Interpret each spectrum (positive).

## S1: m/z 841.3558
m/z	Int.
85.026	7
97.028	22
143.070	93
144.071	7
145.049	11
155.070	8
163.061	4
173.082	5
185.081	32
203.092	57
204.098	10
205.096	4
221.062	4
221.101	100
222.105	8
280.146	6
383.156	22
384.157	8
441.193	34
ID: Best ion formula, uncertain: C33H61O24+. A better scan would help confirm this. RT = 131 s.
Fragment ions: 97.028 = C5H5O2+; 143.070 = C7H11O3+; 145.049 = C6H9O4+; 155.070 = C8H11O3+; 185.081 = C9H13O4+; 221.101 = C9H17O6+; 441.193 = C18H33O12+

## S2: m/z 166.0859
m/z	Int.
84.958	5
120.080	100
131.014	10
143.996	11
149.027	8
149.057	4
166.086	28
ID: [M+H]+ of C9H11NO2, probably Phenylalanine, NC(Cc1ccccc1)C(=O)O. A better scan would help confirm this. RT = 56 s.
Ranked candidates for C9H11NO2 [M+H]+: Phenylalanine, NC(Cc1ccccc1)C(=O)O: 84%; not listed: 16%
Fragment ions: 120.080 = C8H10N+ phenylalanine immonium; 166.086 = C9H12NO2+ precursor

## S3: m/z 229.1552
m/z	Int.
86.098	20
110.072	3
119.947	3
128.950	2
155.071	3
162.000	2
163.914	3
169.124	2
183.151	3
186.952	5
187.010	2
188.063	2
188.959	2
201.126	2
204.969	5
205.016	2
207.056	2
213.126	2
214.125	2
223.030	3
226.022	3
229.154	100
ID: The ion is C11H21N2O3+. A better scan would help confirm this. RT = 123 s

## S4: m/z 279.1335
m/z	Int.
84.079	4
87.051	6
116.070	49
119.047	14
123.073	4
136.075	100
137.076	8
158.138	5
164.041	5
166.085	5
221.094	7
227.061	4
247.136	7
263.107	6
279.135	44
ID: [M+H]+ of C14H18N2O4; a weak lead is tyrosyl-proline, NC(Cc1ccc(O)cc1)C(=O)N1CCCC1C(=O)O or something close to it. RT = 125 s.
Ranked candidates for C14H18N2O4 [M+H]+: tyrosyl-proline, NC(Cc1ccc(O)cc1)C(=O)N1CCCC1C(=O)O: 44%; not listed: 56%
Fragment ions: 116.070 = C5H10NO2+; 136.075 = C8H10NO+; 166.085 = C9H12NO2+; 279.135 = C14H19N2O4+ precursor

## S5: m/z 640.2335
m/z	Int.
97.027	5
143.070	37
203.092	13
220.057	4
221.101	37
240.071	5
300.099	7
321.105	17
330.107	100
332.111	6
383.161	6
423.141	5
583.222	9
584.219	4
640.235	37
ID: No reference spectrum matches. No confident formula. By mass alone: 143.070 C7H11O3+. RT = 121 s

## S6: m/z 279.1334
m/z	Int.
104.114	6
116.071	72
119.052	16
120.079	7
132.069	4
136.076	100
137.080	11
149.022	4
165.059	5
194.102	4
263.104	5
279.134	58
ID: [M+H]+ of C14H18N2O4; a weak lead is tyrosyl-proline, NC(Cc1ccc(O)cc1)C(=O)N1CCCC1C(=O)O or something close to it. Class: Carboxylic acids and derivatives. A better scan would help confirm this. RT = 128 s.
Ranked candidates for C14H18N2O4 [M+H]+: tyrosyl-proline, NC(Cc1ccc(O)cc1)C(=O)N1CCCC1C(=O)O: 35%; not listed: 65%
Fragment ions: 116.071 = C5H10NO2+; 120.079 = C8H10N+; 136.076 = C8H10NO+; 279.134 = C14H19N2O4+ precursor

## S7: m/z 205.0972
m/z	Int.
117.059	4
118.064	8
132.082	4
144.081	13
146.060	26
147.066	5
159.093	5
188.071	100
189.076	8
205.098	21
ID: The ion is C11H13N2O2+. A better scan would help confirm this. RT = 127 s

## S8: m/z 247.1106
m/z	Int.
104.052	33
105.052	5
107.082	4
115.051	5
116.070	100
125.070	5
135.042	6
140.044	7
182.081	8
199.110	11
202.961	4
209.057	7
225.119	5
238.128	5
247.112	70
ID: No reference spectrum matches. Formula candidates: C10H19N2O3S+ (37% of fragment height). The first would be C10H18N2O3S as [M+H]+. Assuming C10H19N2O3S+: main product ions: 182.081 C9H12NO3+, 125.070 C6H9N2O+, 116.070 C5H10NO2+, 115.051 C4H7N2O2+, 104.052 C4H10NS+. RT = 122 s

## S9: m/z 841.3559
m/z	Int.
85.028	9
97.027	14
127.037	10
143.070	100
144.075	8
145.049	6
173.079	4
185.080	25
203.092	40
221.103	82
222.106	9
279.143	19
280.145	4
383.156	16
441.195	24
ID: C33H61O24+; most likely C33H60O24 as [M+H]+. No structure assigned. A better scan would help confirm this. RT = 132 s.
Fragment ions: 85.028 = C4H5O2+; 97.027 = C5H5O2+; 143.070 = C7H11O3+; 145.049 = C6H9O4+; 173.079 = C8H13O4+; 185.080 = C9H13O4+; 279.143 = C12H23O7+; 441.195 = C18H33O12+

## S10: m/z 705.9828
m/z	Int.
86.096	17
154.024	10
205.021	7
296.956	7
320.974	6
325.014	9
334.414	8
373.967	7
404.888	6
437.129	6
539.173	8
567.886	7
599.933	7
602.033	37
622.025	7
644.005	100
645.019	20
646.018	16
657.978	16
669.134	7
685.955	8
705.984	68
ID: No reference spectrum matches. No confident formula. Losses from the precursor: CH4S to 657.978. By mass alone: 86.096 C5H12N+. Often a marker: 86.096 (leucine or isoleucine immonium); isomers are possible. RT = 59 s

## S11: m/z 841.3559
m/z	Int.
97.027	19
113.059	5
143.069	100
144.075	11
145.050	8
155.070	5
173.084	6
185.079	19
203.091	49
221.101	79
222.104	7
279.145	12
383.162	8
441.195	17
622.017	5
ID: C33H61O24+; most likely C33H60O24 as [M+H]+. No structure assigned. A better scan would help confirm this. RT = 131 s.
Fragment ions: 97.027 = C5H5O2+; 113.059 = C6H9O2+; 143.069 = C7H11O3+; 145.050 = C6H9O4+; 155.070 = C8H11O3+; 203.091 = C9H15O5+; 221.101 = C9H17O6+; 383.162 = C26H23O3+; 441.195 = C18H33O12+

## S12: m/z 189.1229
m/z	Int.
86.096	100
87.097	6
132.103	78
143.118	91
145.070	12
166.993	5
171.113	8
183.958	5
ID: The ion is C8H17N2O3+. A better scan would help confirm this. RT = 106 s

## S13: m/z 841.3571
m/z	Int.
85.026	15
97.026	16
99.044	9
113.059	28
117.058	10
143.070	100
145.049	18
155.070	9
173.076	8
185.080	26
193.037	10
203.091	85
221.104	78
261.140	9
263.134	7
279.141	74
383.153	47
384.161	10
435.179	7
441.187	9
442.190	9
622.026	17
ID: C33H61O24+; most likely C33H60O24 as [M+H]+. No structure assigned. RT = 127 s.
Fragment ions: 99.044 = C5H7O2+; 113.059 = C6H9O2+; 143.070 = C7H11O3+; 145.049 = C6H9O4+; 155.070 = C8H11O3+; 185.080 = C9H13O4+; 203.091 = C9H15O5+; 383.153 = C15H27O11+; 435.179 = C26H27O6+; 441.187 = C25H29O7+

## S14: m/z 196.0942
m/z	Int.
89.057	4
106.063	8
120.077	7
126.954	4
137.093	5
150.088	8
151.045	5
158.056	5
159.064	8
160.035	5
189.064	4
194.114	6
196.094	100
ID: C8H15NNaO3+; most likely C8H15NO3 as [M+Na]+. No structure assigned. RT = 131 s.
Ranked candidates for C8H15NO3 [M+Na]+: N-acetyl-l-leucine, CC(=O)NC(CC(C)C)C(=O)O: 23%; 6-Acetamidohexanoic acid, CC(=O)NCCCCCC(=O)O: 7%; Isovalerylsarcosine, CC(C)CC(=O)N(C)CC(=O)O: 3%; not listed: 67%
Fragment ions: 106.063 = C5H9NNa+ (loss of C3H6O3); 120.077 = C6H11NNa+ (loss of C2H4O3); 137.093 = C7H14NaO+ (loss of CHNO2); 150.088 = C7H13NNaO+ (loss of CH2O2); 196.094 = C8H15NNaO3+ precursor

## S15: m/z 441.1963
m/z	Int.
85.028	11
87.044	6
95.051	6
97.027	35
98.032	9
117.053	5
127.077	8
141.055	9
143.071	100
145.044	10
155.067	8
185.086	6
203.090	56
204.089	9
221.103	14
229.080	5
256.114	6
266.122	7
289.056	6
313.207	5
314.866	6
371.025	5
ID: Best ion formula, uncertain: C18H33O12+. A better scan would help confirm this. RT = 121 s

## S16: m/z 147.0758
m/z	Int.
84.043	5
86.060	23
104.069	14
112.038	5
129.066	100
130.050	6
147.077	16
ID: [M+H]+ of C5H10N2O3, probably beta-Ureidoisobutyric acid, CC(CNC(N)=O)C(=O)O. Class: Carboxylic acids and derivatives. RT = 32 s.
Ranked candidates for C5H10N2O3 [M+H]+: beta-Ureidoisobutyric acid, CC(CNC(N)=O)C(=O)O: 81%; not listed: 19%
Fragment ions: 84.043 = C4H6NO+ (loss of CH5NO2); 86.060 = C4H8NO+ (loss of CH3NO2); 112.038 = C5H6NO2+ (loss of H2O + NH3); 129.066 = C5H9N2O2+ (loss of H2O); 130.050 = C5H8NO3+ (loss of NH3); 147.077 = C5H11N2O3+ precursor

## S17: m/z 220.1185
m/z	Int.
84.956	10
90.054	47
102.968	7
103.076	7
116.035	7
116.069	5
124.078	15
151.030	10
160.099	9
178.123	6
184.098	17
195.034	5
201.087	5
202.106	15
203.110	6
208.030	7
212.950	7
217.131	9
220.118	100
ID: The ion is C9H18NO5+. A better scan would help confirm this. RT = 109 s

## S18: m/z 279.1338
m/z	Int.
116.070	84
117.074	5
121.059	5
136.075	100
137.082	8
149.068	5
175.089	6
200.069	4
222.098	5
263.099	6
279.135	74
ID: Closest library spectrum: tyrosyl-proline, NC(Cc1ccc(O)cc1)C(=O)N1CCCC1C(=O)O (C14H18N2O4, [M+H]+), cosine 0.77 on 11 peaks; too weak to name it. Formula candidates: C14H19N2O4+ (45% of fragment height). The first would be C14H18N2O4 as [M+H]+. Assuming C14H19N2O4+: assigned ions: 136.075 C8H10NO+, 121.059 C3H9N2O3+, 116.070 C5H10NO2+. RT = 126 s

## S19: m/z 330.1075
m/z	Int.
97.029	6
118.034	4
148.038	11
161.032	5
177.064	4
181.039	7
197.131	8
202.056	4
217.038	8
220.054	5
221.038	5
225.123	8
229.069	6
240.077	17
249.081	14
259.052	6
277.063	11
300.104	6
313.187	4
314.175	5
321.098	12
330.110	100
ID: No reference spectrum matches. No confident formula. By mass alone: 97.029 C5H5O2+. RT = 120 s

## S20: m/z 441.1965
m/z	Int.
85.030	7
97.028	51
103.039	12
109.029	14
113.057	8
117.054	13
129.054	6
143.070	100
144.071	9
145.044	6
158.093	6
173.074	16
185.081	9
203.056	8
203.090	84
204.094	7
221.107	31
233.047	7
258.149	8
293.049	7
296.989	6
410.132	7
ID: Best ion formula, uncertain: C18H33O12+. RT = 120 s.
Fragment ions: 97.028 = C5H5O2+; 103.039 = C4H7O3+; 117.054 = C5H9O3+; 129.054 = C6H9O3+; 143.070 = C7H11O3+; 185.081 = C9H13O4+; 203.090 = C9H15O5+

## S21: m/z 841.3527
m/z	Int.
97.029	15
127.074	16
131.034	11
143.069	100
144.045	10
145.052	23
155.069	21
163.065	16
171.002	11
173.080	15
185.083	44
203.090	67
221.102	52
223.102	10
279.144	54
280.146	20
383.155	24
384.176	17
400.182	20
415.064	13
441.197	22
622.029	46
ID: C33H61O24+; most likely C33H60O24 as [M+H]+. No structure assigned. RT = 126 s.
Fragment ions: 97.029 = C5H5O2+; 127.074 = C7H11O2+; 131.034 = C5H7O4+; 143.069 = C7H11O3+; 155.069 = C8H11O3+; 173.080 = C8H13O4+; 203.090 = C9H15O5+; 221.102 = C9H17O6+; 279.144 = C12H23O7+; 384.176 = C19H28O8+•; 400.182 = C30H24O+•; 415.064 = C20H15O10+; 441.197 = C18H33O12+

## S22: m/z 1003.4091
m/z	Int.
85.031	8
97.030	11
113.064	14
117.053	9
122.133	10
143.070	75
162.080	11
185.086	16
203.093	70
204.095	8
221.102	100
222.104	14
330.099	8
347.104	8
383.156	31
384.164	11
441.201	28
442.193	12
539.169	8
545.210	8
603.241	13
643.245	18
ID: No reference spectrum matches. No confident formula. By mass alone: 143.070 C7H11O3+. RT = 124 s

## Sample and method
Species: Homo sapiens
MS platform: maXis
Study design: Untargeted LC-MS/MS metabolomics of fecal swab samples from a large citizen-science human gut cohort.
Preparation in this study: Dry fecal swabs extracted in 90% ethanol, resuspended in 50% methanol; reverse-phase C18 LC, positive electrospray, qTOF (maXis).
Clinical group: unhealthy (not otherwise specified)
Extract: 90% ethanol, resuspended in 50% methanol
Material: feces
Data set: AmericanGut3K dataset
MassIVE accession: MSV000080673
